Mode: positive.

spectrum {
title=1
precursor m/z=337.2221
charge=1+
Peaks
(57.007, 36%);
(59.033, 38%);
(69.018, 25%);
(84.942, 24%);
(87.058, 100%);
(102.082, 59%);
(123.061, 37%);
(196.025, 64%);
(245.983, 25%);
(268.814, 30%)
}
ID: Not annotated. Eluted at 4.7 min.

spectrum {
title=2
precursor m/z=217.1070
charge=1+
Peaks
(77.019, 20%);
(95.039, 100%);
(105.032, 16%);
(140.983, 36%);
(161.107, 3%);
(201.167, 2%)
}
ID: Best ion formula, uncertain: C10H17O5+. This ion alone may not settle the call. Much of the strong signal is not assigned to this ion. Eluted at 4.3 min.

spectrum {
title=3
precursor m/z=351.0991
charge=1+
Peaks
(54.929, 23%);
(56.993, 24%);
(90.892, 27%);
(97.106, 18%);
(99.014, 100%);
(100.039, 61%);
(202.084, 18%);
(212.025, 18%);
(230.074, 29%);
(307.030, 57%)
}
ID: No confident match or formula. Eluted at 4.9 min.

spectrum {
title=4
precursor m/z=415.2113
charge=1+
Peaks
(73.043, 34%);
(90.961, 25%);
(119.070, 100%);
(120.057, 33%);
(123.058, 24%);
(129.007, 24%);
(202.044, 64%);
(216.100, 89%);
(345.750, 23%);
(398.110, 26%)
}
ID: Best ion formula, uncertain: C24H31O6+. This ion alone may not settle the call. Much of the strong signal is not assigned to this ion. Eluted at 4.6 min.

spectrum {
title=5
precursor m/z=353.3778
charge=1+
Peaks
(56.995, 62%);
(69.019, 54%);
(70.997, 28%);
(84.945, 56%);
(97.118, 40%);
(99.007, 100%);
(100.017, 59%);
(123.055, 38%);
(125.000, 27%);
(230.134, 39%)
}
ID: No confident match or formula. Eluted at 4.5 min.

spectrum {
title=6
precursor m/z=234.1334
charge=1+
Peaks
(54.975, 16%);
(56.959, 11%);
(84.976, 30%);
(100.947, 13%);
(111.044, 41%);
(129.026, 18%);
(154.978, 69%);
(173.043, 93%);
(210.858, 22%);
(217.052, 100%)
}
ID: Best ion formula, uncertain: C10H20NO5+. This scan alone may not settle the call. Much of the strong signal is not assigned to this ion. Eluted at 4.7 min.

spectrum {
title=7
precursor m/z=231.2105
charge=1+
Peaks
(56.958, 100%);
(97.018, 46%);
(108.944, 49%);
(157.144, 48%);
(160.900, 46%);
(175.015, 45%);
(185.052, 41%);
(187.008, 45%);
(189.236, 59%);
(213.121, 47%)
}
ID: Unassigned. Eluted at 4.6 min.

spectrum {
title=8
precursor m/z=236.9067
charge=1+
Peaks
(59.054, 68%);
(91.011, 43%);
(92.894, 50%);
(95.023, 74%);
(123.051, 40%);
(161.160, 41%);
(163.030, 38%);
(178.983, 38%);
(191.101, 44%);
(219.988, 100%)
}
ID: No confident match or formula. Eluted at 4.4 min.

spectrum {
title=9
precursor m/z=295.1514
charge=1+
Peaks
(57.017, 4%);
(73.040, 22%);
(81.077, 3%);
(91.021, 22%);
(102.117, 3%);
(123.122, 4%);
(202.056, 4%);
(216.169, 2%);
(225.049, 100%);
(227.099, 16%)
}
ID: Best ion formula, uncertain: C14H24NaO5+. This ion alone may not settle the call. Much of the strong signal is not assigned to this ion. Eluted at 4.5 min.

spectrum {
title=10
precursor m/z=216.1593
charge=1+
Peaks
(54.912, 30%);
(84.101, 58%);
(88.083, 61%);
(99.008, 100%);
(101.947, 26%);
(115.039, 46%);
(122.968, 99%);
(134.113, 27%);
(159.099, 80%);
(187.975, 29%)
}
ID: Best ion formula, uncertain: C11H22NO3+. Much of the strong signal is not assigned to this ion. Eluted at 4.6 min.

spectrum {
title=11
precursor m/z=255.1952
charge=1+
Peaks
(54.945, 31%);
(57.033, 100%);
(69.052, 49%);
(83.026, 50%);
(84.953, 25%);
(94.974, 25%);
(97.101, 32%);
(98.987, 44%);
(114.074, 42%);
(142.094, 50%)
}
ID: Best ion formula, uncertain: C15H27O3+. Much of the strong signal is not assigned to this ion. Eluted at 4.9 min.

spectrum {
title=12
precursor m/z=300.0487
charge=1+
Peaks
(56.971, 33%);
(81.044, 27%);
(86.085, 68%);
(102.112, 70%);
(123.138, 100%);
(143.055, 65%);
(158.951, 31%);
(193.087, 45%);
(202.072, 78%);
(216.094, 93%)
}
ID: Mass differences fit H3PO4 to 202.072. Eluted at 4.8 min.

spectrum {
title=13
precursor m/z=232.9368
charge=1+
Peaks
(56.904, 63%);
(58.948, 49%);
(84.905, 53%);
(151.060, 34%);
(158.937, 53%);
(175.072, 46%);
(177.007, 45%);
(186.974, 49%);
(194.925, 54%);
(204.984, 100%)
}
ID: Mass differences fit C2H2O3 to 158.937, C6H8O6 to 56.904. Eluted at 4.9 min.

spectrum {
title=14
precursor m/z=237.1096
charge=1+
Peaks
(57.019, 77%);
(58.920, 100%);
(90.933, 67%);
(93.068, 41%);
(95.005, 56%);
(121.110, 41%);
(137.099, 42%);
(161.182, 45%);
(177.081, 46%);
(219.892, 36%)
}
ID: Not annotated. Eluted at 4.7 min.

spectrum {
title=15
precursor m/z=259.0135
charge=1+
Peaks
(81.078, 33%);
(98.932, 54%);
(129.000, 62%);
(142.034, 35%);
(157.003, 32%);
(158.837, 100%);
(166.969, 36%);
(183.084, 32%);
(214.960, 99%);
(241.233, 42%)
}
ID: Not annotated. Eluted at 4.6 min.

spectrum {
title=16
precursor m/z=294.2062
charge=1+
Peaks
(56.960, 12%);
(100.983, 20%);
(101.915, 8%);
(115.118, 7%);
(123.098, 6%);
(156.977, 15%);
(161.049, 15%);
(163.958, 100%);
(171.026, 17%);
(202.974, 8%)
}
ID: Best ion formula, uncertain: C17H28NO3+. Much of the strong signal is not assigned to this ion. Eluted at 4.7 min.

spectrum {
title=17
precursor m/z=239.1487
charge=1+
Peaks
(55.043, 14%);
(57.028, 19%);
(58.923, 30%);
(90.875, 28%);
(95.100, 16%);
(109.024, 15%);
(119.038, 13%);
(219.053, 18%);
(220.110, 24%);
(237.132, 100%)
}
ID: No annotation. Eluted at 4.6 min.

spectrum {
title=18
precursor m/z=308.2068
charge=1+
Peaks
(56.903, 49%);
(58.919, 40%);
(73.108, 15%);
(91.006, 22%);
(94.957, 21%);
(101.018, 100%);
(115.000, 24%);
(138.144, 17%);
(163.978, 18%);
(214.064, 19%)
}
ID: No confident match or formula. Eluted at 4.4 min.

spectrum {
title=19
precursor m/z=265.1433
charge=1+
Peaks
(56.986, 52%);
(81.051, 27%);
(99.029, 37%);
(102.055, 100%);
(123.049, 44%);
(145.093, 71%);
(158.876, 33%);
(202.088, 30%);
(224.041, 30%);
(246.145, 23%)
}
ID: No confident match or formula. Eluted at 4.8 min.

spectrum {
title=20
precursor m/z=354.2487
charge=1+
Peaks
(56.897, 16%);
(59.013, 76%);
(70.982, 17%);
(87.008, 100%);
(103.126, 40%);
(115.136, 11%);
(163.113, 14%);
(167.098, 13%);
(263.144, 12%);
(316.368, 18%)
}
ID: Unknown. Eluted at 4.5 min.

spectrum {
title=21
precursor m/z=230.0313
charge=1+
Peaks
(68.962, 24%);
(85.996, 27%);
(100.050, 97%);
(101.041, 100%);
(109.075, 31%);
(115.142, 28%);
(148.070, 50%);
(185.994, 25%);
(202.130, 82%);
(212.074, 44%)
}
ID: No confident match or formula. Eluted at 4.6 min.

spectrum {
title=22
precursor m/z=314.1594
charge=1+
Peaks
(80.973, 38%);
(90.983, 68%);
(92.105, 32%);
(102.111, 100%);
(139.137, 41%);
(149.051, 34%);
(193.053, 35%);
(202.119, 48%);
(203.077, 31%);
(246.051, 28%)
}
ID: Best ion formula, uncertain: C15H24NO6+. This scan alone may not settle the call. Much of the strong signal is not assigned to this ion. Eluted at 5.0 min.

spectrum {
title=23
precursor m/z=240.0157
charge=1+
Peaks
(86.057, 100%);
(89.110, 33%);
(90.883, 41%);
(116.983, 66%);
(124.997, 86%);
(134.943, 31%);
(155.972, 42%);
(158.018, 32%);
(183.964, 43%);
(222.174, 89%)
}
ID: No annotation. Eluted at 4.7 min.

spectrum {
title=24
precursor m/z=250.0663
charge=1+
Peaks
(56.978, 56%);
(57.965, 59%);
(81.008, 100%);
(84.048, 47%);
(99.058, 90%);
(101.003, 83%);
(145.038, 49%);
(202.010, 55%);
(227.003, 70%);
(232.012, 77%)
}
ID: Not annotated. Eluted at 4.6 min.

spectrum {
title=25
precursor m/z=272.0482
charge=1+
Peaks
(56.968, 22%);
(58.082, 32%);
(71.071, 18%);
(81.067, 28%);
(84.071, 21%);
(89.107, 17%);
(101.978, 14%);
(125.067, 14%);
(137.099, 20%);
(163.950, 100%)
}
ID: Not annotated. Eluted at 4.6 min.

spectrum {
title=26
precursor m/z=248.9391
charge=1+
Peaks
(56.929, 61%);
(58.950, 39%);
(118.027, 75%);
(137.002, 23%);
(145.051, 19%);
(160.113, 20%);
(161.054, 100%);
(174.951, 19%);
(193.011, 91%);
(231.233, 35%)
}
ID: Unassigned. Eluted at 4.6 min.

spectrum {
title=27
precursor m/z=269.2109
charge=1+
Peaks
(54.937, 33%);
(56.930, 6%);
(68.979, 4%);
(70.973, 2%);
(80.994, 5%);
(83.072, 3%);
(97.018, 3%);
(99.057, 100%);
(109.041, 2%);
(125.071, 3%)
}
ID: Best ion formula, uncertain: C16H29O3+. This ion alone may not settle the call. Much of the strong signal is not assigned to this ion. Eluted at 4.8 min.

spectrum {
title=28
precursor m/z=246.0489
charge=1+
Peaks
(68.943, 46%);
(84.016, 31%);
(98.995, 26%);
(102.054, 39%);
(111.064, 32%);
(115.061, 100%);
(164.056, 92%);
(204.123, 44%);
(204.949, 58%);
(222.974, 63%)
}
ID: No confident match or formula. Eluted at 4.8 min.

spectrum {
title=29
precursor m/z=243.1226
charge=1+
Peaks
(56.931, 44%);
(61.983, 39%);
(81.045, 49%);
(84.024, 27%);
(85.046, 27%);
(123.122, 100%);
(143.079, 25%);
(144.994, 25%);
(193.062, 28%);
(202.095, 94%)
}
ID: Best ion formula, uncertain: C12H19O5+. This ion alone may not settle the call. Much of the strong signal is not assigned to this ion. Eluted at 4.6 min.

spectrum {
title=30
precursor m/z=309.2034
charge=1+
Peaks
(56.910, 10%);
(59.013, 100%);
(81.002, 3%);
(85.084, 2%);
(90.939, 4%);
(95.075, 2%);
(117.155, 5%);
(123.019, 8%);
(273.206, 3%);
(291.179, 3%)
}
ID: Unknown. Eluted at 4.5 min.

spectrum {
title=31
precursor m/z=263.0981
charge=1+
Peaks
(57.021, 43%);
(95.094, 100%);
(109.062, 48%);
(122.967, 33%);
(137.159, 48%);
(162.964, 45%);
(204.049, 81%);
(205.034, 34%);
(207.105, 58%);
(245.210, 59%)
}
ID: Not annotated. Eluted at 4.7 min.

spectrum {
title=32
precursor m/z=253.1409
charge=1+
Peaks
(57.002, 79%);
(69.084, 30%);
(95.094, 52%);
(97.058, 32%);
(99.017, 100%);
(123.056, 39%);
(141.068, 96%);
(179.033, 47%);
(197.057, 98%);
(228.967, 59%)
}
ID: Not annotated. Eluted at 4.5 min.

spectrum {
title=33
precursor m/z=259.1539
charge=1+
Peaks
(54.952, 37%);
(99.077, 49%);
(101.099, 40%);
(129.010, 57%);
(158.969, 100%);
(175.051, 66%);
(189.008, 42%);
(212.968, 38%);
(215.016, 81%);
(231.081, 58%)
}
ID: Unknown. Eluted at 4.7 min.

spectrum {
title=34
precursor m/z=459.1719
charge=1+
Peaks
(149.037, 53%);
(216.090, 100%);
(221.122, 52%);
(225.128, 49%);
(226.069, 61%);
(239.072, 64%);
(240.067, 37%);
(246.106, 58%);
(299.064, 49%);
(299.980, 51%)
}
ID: No confident match or formula. Eluted at 4.9 min.

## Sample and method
Source: Homo sapiens
MS platform: Orbitrap Eclipse
Preparation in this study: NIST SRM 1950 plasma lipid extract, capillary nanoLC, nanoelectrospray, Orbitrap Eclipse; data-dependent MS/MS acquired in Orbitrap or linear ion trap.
Method: MS/MS in quadrupole linear ion trap
Material: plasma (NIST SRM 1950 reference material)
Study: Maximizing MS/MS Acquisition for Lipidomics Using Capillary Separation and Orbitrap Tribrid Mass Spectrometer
